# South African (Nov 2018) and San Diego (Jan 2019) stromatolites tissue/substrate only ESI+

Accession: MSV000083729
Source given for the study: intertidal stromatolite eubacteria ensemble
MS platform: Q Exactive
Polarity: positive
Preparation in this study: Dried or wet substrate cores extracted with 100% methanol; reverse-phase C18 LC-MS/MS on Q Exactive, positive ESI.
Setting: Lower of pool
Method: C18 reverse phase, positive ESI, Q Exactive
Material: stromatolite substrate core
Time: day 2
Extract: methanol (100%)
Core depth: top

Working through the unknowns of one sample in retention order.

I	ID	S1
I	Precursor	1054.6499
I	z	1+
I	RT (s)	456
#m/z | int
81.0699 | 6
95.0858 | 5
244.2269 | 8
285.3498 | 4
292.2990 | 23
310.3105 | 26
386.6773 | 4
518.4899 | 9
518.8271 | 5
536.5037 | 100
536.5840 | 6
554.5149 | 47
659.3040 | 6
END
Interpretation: Low-mass fragments fit 95.0858 C7H11+, 81.0699 C6H9+. No formula scored well. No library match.

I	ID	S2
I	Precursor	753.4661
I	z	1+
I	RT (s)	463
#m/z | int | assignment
93.0699 | 5 | C7H9+
95.0858 | 4 | 
105.0696 | 8 | C8H9+
107.0856 | 8 | C8H11+
109.1011 | 6 | C8H13+
119.0856 | 9 | C9H11+
121.1012 | 5 | C9H13+
133.1007 | 6 | C10H13+
145.1010 | 13 | C11H13+
159.1162 | 7 | C12H15+
171.1171 | 4 | C13H15+
173.1325 | 4 | C13H17+
187.0575 | 100 | C6H12NaO5+
191.1440 | 3 | 
201.1614 | 4 | 
259.8747 | 4 | 
267.9675 | 3 | 
346.2657 | 4 | 
360.7235 | 4 | 
421.1010 | 4 | 
483.3195 | 4 | 
589.4012 | 45 | C40H54NaO2+
753.4678 | 21 | precursor
END
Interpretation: C46H66NaO7+; most likely C46H66O7 as [M+Na]+. No structure assigned. Class: Prenol lipids.
Chance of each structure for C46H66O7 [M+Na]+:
Myxoxanthophyll, CC(C=CC=C(C)C=CC=C(C)C=CC(OC1OC(C)C(O)C(O)C1O)C(C)(C)O)=CC=CC=C(C)C=CC=C(C)C=CC1=C(C)CC(O)CC1(C)C: 15%
not listed: 85%

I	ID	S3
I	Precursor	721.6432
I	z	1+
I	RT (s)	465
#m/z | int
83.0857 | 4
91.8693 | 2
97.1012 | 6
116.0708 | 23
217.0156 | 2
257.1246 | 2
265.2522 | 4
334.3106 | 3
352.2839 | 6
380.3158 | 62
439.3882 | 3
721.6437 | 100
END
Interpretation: Low-mass fragments fit 116.0708 C5H10NO2+, 97.1012 C7H13+, 83.0857 C6H11+. Ranked ion formulas (unconfirmed): C44H85N2O5+ 0.16. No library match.

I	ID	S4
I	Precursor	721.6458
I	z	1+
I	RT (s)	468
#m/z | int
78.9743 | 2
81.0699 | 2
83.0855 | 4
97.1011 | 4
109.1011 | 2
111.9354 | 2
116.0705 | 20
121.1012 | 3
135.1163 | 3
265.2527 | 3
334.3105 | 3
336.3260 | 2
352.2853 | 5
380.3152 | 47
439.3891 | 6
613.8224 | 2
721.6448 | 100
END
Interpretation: Ranked ion formulas (unconfirmed): C44H85N2O5+ 0.67. Assuming C44H85N2O5+: fragments: 439.3891 C26H51N2O3+, 380.3152 C23H42NO3+, 352.2853 C21H38NO3+, 336.3260 C22H42NO+, 334.3105 C22H40NO+, 265.2527 C18H33O+, 135.1163 C10H15+, 121.1012 C9H13+, 116.0705 C5H10NO2+, 97.1011 C7H13+, 83.0855 C6H11+, 81.0699 C6H9+. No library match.

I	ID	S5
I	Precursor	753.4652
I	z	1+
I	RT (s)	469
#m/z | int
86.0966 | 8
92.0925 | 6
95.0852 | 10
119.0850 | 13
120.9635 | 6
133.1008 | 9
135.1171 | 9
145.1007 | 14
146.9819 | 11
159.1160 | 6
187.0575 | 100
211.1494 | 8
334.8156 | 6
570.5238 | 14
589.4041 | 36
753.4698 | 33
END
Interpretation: Low-mass fragments fit 145.1007 C11H13+, 135.1171 C10H15+, 133.1008 C10H13+, 119.0850 C9H11+, 95.0852 C7H11+, 86.0966 C5H12N+. No formula scored well. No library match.

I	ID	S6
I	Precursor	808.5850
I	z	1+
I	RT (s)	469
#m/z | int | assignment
81.0698 | 11 | C6H9+
86.0964 | 35 | C5H12N+
95.0855 | 10 | C7H11+
109.1008 | 6 | C8H13+
146.9816 | 100 | C2H5NaO4P+
184.0732 | 47 | 
196.9201 | 6 | 
603.5363 | 12 | C39H71O4+
604.5426 | 7 | 
625.5144 | 54 | 
749.5095 | 27 | C41H75NaO8P+ loss of C3H9N
778.1537 | 6 | 
808.5750 | 28 | precursor
END
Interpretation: C44H84NNaO8P+; most likely C44H84NO8P as [M+Na]+. No structure assigned. Class: Glycerophospholipids.

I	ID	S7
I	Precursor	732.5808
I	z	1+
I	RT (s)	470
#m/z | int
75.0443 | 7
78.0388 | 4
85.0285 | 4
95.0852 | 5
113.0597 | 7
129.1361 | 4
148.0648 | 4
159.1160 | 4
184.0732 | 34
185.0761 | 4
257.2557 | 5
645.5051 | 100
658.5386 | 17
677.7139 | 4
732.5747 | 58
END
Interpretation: Low-mass fragments fit 113.0597 C6H9O2+, 75.0443 C3H7O2+. No formula scored well. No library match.

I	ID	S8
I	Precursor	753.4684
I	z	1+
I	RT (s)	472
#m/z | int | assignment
81.0701 | 5 | C6H9+
93.0698 | 6 | C7H9+
105.0695 | 7 | C8H9+
107.0849 | 7 | C8H11+
109.1012 | 6 | C8H13+
119.0853 | 13 | C9H11+
145.1010 | 14 | C11H13+
175.1476 | 7 | C13H19+
187.0575 | 100 | C6H12NaO5+
400.1351 | 6 | 
483.3233 | 5 | C32H44NaO2+
552.3693 | 6 | 
589.3996 | 30 | C40H54NaO2+
753.4667 | 24 | precursor
END
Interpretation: Ion formula probably C46H66NaO7+.
Chance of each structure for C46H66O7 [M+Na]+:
Myxoxanthophyll, CC(C=CC=C(C)C=CC=C(C)C=CC(OC1OC(C)C(O)C(O)C1O)C(C)(C)O)=CC=CC=C(C)C=CC=C(C)C=CC1=C(C)CC(O)CC1(C)C: 15%
not listed: 85%

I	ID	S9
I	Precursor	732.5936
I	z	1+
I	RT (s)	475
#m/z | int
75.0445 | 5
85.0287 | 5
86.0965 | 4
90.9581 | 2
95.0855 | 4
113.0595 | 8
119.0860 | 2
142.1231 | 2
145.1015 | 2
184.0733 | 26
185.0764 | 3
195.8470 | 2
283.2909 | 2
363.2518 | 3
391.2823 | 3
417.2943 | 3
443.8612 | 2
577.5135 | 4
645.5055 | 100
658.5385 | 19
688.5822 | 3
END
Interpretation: Low-mass fragments fit 113.0595 C6H9O2+, 85.0287 C4H5O2+, 75.0445 C3H7O2+. No formula scored well. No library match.

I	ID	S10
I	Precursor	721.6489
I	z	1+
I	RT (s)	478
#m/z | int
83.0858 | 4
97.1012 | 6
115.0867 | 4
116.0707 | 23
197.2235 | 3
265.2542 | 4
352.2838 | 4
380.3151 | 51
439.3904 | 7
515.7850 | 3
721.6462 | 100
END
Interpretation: Low-mass fragments fit 116.0707 C5H10NO2+, 115.0867 C5H11N2O+, 97.1012 C7H13+, 83.0858 C6H11+. No formula scored well. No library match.

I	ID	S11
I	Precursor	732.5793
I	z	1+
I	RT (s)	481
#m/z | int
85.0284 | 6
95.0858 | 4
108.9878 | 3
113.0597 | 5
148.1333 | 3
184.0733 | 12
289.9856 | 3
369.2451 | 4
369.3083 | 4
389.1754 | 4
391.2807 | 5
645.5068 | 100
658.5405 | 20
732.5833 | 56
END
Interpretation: Low-mass fragments fit 85.0284 C4H5O2+. Ranked ion formulas (unconfirmed): C44H78NO7+ 0.11. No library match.

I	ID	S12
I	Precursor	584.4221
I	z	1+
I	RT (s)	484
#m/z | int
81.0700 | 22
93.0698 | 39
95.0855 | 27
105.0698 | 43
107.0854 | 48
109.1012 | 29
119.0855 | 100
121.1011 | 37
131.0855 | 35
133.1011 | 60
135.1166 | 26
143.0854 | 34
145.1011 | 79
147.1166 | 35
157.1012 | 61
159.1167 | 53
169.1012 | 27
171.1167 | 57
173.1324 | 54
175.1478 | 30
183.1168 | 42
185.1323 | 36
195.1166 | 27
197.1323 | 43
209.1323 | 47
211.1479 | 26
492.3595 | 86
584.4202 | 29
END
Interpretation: Low-mass fragments fit 173.1324 C13H17+, 171.1167 C13H15+, 169.1012 C13H13+, 159.1167 C12H15+, 157.1012 C12H13+, 147.1166 C11H15+, 145.1011 C11H13+, 143.0854 C11H11+, 135.1166 C10H15+, 133.1011 C10H13+, 131.0855 C10H11+, 121.1011 C9H13+, 119.0855 C9H11+, 109.1012 C8H13+, 107.0854 C8H11+, 105.0698 C8H9+, 95.0855 C7H11+, 93.0698 C7H9+, 81.0700 C6H9+. Ranked ion formulas (unconfirmed): C36H59NO3P+ 0.14. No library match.

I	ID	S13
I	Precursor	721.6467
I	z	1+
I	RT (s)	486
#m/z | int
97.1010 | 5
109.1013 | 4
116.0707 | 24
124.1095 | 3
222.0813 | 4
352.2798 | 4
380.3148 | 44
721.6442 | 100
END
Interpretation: Low-mass fragments fit 116.0707 C5H10NO2+, 109.1013 C8H13+, 97.1010 C7H13+. Ranked ion formulas (unconfirmed): C44H85N2O5+ 0.21. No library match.

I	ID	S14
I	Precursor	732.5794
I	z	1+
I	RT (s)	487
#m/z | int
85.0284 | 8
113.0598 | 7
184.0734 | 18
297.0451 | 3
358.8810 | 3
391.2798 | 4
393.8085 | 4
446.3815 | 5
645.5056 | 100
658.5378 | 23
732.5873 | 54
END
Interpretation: Low-mass fragments fit 113.0598 C6H9O2+, 85.0284 C4H5O2+. No formula scored well. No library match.

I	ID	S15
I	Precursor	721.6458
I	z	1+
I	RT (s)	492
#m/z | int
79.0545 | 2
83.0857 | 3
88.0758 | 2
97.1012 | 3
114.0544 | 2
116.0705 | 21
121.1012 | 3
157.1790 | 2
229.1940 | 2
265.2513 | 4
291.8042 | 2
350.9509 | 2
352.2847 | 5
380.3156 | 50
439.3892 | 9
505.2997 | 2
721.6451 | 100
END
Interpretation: Ranked ion formulas (unconfirmed): C44H85N2O5+ 0.75. Assuming C44H85N2O5+: main product ions: 439.3892 C26H51N2O3+, 380.3156 C23H42NO3+, 352.2847 C21H38NO3+, 121.1012 C9H13+, 116.0705 C5H10NO2+, 97.1012 C7H13+, 88.0758 C4H10NO+, 83.0857 C6H11+, 79.0545 C6H7+. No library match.

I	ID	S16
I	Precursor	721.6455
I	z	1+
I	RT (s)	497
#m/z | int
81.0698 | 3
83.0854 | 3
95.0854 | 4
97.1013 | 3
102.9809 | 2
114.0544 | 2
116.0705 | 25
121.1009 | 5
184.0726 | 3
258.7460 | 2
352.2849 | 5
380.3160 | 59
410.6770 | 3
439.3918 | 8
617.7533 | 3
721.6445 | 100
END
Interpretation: Ranked ion formulas (unconfirmed): C44H85N2O5+ 0.78. Assuming C44H85N2O5+: fragments: 380.3160 C23H42NO3+, 352.2849 C21H38NO3+, 121.1009 C9H13+, 116.0705 C5H10NO2+, 114.0544 C5H8NO2+, 97.1013 C7H13+, 95.0854 C7H11+, 83.0854 C6H11+, 81.0698 C6H9+. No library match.

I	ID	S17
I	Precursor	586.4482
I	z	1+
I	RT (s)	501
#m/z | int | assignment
78.9607 | 4 | 
81.0701 | 10 | C6H9+
95.0855 | 24 | C7H11+
97.1011 | 10 | C7H13+
109.1012 | 17 | C8H13+
110.1152 | 4 | 
123.1166 | 6 | C9H15+
124.0063 | 36 | C2H6NO3S+
133.1007 | 4 | C10H13+
174.8624 | 4 | 
217.1932 | 4 | 
252.2322 | 8 | C16H30NO+
252.2679 | 14 | C17H34N+
334.2407 | 100 | C17H36NO3S+
352.2516 | 81 | C17H38NO4S+
352.2932 | 8 | 
568.4384 | 41 | C33H62NO4S+ loss of H2O
586.4465 | 18 | precursor
END
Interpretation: C33H64NO5S+; most likely C33H63NO5S as [M+H]+. No structure assigned.
Chance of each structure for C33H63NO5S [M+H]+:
CCCC=CCC=CCCCCCCCC(=O)NC(CS(=O)(=O)O)C(O)CCCCCCCCCCCCCC: 30%
not listed: 70%

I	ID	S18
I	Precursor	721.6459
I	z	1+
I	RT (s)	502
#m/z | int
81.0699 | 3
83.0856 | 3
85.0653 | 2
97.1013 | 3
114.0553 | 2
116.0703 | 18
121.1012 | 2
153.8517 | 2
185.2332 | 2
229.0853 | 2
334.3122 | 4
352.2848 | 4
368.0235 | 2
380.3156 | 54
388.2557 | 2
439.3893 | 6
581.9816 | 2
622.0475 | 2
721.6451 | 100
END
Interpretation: Ranked ion formulas (unconfirmed): C44H85N2O5+ 0.73. Assuming C44H85N2O5+: fragment formulas: 439.3893 C26H51N2O3+, 380.3156 C23H42NO3+, 352.2848 C21H38NO3+, 229.0853 C14H13O3+, 121.1012 C9H13+, 116.0703 C5H10NO2+, 97.1013 C7H13+, 83.0856 C6H11+, 81.0699 C6H9+. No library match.

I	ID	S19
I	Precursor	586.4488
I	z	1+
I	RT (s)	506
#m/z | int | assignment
79.0546 | 2 | 
81.0699 | 12 | C6H9+
83.0858 | 7 | C6H11+
85.1012 | 2 | 
93.0699 | 3 | 
95.0854 | 16 | C7H11+
97.1011 | 7 | C7H13+
105.9955 | 3 | 
109.1012 | 14 | C8H13+
111.1165 | 2 | 
119.0856 | 3 | 
121.1015 | 2 | 
123.1167 | 4 | C9H15+
124.0061 | 38 | C2H6NO3S+
133.1010 | 2 | 
135.1161 | 3 | 
137.1326 | 2 | 
161.1327 | 2 | 
217.1954 | 3 | 
252.2320 | 8 | C16H30NO+
252.2681 | 8 | C17H34N+
334.2406 | 100 | C17H36NO3S+
352.2513 | 70 | C17H38NO4S+
386.7430 | 2 | 
396.3599 | 2 | 
505.9660 | 2 | 
568.4390 | 34 | C33H62NO4S+ loss of H2O
586.4489 | 11 | precursor
END
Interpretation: C33H64NO5S+; most likely C33H63NO5S as [M+H]+. No structure assigned.
Chance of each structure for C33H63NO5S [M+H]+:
CCCC=CCC=CCCCCCCCC(=O)NC(CS(=O)(=O)O)C(O)CCCCCCCCCCCCCC: 30%
not listed: 70%
